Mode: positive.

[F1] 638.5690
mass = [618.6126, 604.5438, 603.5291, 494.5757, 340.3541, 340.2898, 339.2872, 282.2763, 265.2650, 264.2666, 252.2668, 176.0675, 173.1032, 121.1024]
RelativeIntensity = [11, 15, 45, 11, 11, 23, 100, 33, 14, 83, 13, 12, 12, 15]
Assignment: Best ion formula, uncertain: C39H76NO5+. Likely class: Glycerolipids. (p = 0.81). Eluted at 788 s.

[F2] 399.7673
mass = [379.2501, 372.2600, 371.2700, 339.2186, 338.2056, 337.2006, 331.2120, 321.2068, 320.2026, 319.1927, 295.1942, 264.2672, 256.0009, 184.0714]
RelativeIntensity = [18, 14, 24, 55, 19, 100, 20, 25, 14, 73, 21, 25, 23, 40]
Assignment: Formula: undetermined. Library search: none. Eluted at 801 s.

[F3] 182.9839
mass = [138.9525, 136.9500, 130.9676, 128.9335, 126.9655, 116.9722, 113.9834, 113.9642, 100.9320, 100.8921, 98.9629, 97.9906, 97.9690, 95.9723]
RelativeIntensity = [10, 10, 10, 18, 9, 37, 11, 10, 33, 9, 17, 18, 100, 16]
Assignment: Likely inorganic or metal-containing ion. This scan alone may not settle the call. (p = 0.77). Eluted at 803 s.

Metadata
Source: Homo sapiens
Mass spectrometer: maXis
Treatment: culture in medium at set pH
Material: cystic fibrosis sputum
Dose: pH 8.5
Clinical group: cystic fibrosis
Dataset: WinCF pH Experiment Dec 2015
